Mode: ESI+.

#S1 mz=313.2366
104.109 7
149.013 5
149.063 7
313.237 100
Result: Ion formula probably C18H33O4+. This ion alone may not settle the call. Elutes at 6.5 min.

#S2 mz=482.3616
86.098 15 C5H12N+
87.102 2
98.985 2
104.108 83 C5H14NO+
105.111 4
125.001 38 C2H6O4P+
166.064 6 C5H13NO3P+
181.028 12 C5H10O5P+
184.075 100 C5H15NO4P+
185.078 5
240.102 16
308.297 4
339.293 10 C21H39O3+
340.296 4
480.345 50
482.363 26 C24H53NO6P+ precursor
Result: Probably LPC O-16:0, C24H52NO6P, as [M+H]+. Elutes at 6.6 min.

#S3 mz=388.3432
88.078 6
114.093 6 C6H12NO+
132.103 69 C6H14NO2+
133.106 3
150.114 6 C6H16NO3+
283.265 100 C18H35O2+
284.268 17
388.344 24 C22H46NO4+ precursor
Result: Likely 2-[bis(2-hydroxyethyl)amino]ethyl hexadecanoate, CCCCCCCCCCCCCCCC(=O)OCCN(CCO)CCO or a close isomer (C22H45NO4, [M+H]+). Class: Fatty Acyls. Elutes at 6.7 min.
Candidates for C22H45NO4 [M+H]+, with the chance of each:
  2-[bis(2-hydroxyethyl)amino]ethyl hexadecanoate, CCCCCCCCCCCCCCCC(=O)OCCN(CCO)CCO, p=71%
  none of these, p=29%

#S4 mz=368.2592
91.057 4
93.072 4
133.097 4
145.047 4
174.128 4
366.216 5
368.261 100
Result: Ion formula probably C24H34NO2+. A better scan would help confirm this. Elutes at 6.7 min.

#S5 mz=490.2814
86.063 3
119.087 4
132.104 24 C6H14NO2+
133.103 6 C10H13+
145.102 16 C11H13+
283.264 15 C18H35O2+
318.318 6 C20H41NNa+
370.329 3
401.172 5
410.236 3
410.325 100 C22H45NNaO4+
411.331 27
412.325 5
419.175 2
487.330 5
Result: C22H45NNaO7S+; most likely C22H45NO7S as [M+Na]+. No structure assigned. Elutes at 6.9 min.
Candidates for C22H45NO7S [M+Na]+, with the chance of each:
  CCCCCCCCCCCCCCCC(=O)OCCN(CCO)CCOS(=O)(=O)O (in silico), p=20%
  none of these, p=80%

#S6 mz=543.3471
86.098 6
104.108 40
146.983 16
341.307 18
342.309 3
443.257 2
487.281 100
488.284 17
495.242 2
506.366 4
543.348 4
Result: Low-mass fragments fit 104.108 C5H14NO+, 86.098 C5H12N+. Elutes at 7.1 min.

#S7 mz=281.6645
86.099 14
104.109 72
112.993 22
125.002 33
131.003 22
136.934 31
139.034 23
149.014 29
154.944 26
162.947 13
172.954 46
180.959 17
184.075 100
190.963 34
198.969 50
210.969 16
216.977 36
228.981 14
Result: Likely inorganic or metal-containing ion. A better scan would help confirm this. Elutes at 7.1 min.

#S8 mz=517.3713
102.093 5
184.071 2
297.281 28 C19H37O2+
298.283 5
394.334 2
436.340 2
449.205 2
517.371 100 C26H54NaO8+ precursor
Result: Ion formula probably C26H54NaO8+. This ion alone may not settle the call. Elutes at 7.2 min.

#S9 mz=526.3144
86.098 5 C5H12N+
88.041 7 C3H6NO2+
98.983 7
104.109 25 C5H14NO+
155.013 16 C3H8O5P+
173.023 18
184.075 95 C5H15NO4P+
185.081 5
258.108 4
267.267 4
341.306 100 C21H41O3+
342.307 25
354.300 19
421.270 9
506.367 6
523.328 6
524.332 6
524.375 23
Result: Tentatively the lipid LPS 18:0 (C24H48NO9P, [M+H]+). Elutes at 7.2 min.

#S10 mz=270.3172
71.087 6 C5H11+
85.103 12 C6H13+
270.317 100 C18H40N+ precursor
Result: Composition C18H40N+; not identified further. Elutes at 7.3 min.

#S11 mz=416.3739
88.076 5 C4H10NO+
114.092 11 C6H12NO+
132.103 85 C6H14NO2+
133.107 5
150.115 8 C6H16NO3+
311.296 100 C20H39O2+
312.299 23
416.375 26 C24H50NO4+ precursor
Result: Tentatively CCCCCCCCCCCCCCCCCC(=O)OCCN(CCO)CCO or a related isomer (C24H49NO4, [M+H]+). Elutes at 7.3 min.
Candidates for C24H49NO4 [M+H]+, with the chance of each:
  CCCCCCCCCCCCCCCCCC(=O)OCCN(CCO)CCO, p=63%
  none of these, p=37%

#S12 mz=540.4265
81.072 3
102.092 8 C5H12NO+
104.110 3
123.119 16 C9H15+
184.075 14
283.265 28 C18H35O2+
284.271 5
300.293 3
340.322 100 C21H42NO2+
341.324 21
366.340 7 C23H44NO2+
367.341 2
538.390 3
540.427 25 C31H58NO6+ precursor
Result: C31H58NO6+; most likely C31H57NO6 as [M+H]+. No structure assigned. Class: Fatty Acyls. Elutes at 7.3 min.
Candidates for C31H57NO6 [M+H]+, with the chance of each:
  CCCCCCCCCCCCCCCC(=O)OCCN1C(C)(C)CC(OC(=O)CCC(=O)O)CC1(C)C (in silico), p=23%
  none of these, p=77%

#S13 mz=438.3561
132.104 60 C6H14NO2+
133.106 5
313.276 10 C19H37O3+
340.318 5
438.358 100 C24H49NNaO4+ precursor
Result: Tentatively CCCCCCCCCCCCCCCCCC(=O)OCCN(CCO)CCO or a related isomer (C24H49NO4, [M+Na]+). Elutes at 7.3 min.
Candidates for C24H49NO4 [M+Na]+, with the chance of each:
  CCCCCCCCCCCCCCCCCC(=O)OCCN(CCO)CCO, p=70%
  none of these, p=30%

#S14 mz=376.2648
86.061 22 C4H8NO+
117.071 21 C9H9+
119.087 68 C9H11+
120.091 5
129.071 3
130.076 3
131.087 17 C10H11+
133.102 2
143.087 3
145.103 100 C11H13+
146.106 11
157.103 8 C12H13+
159.119 58 C12H15+
160.121 10
171.117 3
185.133 11 C14H17+
249.168 5 C19H21+
376.267 11 C26H34NO+ precursor
Result: Ion formula probably C26H34NO+. Elutes at 7.5 min.

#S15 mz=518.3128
132.104 15 C6H14NO2+
311.297 9 C20H39O2+
398.361 4
438.276 3
438.356 100 C24H49NNaO4+
439.360 32
440.366 4
Result: C24H49NNaO7S+; most likely C24H49NO7S as [M+Na]+. No structure assigned. Elutes at 7.6 min.
Candidates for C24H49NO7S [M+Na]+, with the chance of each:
  CCCCCCCCCCCCCCCCCC(=O)OCCN(CCO)CCOS(=O)(=O)O (in silico), p=21%
  none of these, p=79%

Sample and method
Organism: Mus musculus
MS platform: impact
Preparation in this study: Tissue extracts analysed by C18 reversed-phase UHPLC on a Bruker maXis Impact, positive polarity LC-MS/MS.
Material: cervix
Method: C18 RP-UHPLC positive maXis Impact
Treatment: Trichomonas colonization
MassIVE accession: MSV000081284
